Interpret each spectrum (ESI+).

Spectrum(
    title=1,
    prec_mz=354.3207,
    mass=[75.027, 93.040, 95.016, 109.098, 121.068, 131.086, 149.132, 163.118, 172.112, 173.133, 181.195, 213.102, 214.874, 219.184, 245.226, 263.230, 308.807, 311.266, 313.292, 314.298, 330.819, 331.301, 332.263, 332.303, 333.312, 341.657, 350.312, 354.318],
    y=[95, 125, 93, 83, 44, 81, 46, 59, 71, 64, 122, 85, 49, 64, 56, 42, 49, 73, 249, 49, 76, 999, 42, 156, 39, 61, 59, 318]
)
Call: Small ions: 131.086 C10H11+. Retention time: 7.7 min.

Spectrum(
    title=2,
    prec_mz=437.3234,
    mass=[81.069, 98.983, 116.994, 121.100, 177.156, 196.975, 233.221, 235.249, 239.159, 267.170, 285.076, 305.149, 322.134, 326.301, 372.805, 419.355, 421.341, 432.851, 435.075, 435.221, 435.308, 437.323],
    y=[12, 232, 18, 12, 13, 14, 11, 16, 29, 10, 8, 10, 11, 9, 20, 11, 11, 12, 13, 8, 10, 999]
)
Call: Best ion formula, uncertain: C24H46NaO5+. Another ion of the same compound would help confirm this. Retention time: 7.7 min.

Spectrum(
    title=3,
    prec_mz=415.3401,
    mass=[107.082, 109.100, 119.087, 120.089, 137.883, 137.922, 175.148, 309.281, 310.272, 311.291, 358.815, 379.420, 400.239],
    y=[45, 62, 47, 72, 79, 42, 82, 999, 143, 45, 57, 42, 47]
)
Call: Best ion formula, uncertain: C24H47O5+. Retention time: 7.7 min.

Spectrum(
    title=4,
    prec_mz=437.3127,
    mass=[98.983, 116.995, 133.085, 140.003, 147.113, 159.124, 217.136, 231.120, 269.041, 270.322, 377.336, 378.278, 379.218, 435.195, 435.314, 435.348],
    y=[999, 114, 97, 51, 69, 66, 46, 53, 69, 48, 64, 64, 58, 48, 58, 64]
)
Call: Best ion formula, uncertain: C26H42N2NaO2+. Another ion of the same compound would help confirm this. Confidence 0.75. Retention time: 7.8 min.

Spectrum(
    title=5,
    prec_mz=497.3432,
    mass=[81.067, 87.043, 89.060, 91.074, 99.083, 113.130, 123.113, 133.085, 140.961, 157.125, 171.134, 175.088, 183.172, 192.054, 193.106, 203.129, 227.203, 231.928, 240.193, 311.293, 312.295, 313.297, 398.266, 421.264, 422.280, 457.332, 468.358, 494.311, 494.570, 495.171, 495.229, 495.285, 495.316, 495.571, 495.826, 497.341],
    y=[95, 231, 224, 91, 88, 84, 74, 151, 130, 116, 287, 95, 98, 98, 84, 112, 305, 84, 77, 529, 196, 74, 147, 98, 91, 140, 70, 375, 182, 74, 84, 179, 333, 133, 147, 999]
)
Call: Best ion formula, uncertain: C26H50NaO7+. Another ion of the same compound would help confirm this. Retention time: 7.9 min.

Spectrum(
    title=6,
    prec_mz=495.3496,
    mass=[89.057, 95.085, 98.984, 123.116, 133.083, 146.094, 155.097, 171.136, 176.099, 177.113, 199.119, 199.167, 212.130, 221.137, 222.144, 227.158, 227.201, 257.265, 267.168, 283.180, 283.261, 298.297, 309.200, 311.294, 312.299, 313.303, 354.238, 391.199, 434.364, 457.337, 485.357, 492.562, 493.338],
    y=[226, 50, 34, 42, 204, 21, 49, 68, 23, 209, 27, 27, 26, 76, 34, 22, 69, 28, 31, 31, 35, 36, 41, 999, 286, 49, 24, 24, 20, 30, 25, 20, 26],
    ann=["", "C7H11+", "", "C9H15+", "", "", "", "", "", "", "", "", "", "", "", "", "C14H27O2+", "", "", "", "", "", "", "C20H39O2+ (loss of C12H8O2)", "", "", "", "", "", "", "", "", ""]
)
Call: Best ion formula, uncertain: C32H47O4+. A better scan would help confirm this. Confidence 0.70. Retention time: 7.9 min.

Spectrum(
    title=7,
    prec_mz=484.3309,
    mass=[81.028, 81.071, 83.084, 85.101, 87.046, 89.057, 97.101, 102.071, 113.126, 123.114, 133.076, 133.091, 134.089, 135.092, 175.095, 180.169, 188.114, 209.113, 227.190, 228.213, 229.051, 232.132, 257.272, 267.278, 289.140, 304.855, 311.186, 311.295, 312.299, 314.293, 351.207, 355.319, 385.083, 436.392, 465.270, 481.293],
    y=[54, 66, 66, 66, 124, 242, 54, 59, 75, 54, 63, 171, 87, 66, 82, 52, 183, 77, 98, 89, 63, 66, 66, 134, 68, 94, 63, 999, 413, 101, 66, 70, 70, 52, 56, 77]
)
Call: Small ions: 133.076 C8H9N2+, 97.101 C7H13+, 85.101 C6H13+, 83.084 C6H11+, 81.071 C6H9+. Retention time: 7.9 min.

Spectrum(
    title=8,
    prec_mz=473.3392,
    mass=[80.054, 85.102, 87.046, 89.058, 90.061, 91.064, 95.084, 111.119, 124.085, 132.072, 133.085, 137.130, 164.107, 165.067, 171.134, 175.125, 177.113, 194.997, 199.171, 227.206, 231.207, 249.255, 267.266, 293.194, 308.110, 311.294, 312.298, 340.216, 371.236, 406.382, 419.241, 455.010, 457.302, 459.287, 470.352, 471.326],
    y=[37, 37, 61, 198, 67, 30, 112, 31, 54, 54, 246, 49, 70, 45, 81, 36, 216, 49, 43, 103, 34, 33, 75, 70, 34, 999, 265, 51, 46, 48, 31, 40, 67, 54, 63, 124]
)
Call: Best ion formula, uncertain: C31H46NaO2+. A better scan would help confirm this. Retention time: 7.9 min.

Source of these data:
Species: Homo sapiens
Instrument: maXis impact HD
Study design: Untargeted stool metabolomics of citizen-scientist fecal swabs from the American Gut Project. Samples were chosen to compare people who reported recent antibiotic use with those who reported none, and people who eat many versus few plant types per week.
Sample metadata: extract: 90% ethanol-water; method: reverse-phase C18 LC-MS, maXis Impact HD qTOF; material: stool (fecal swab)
Study: American Gut Phase 1 - Metabolomics
Keywords: human, stool, fecal, metabolome
MassIVE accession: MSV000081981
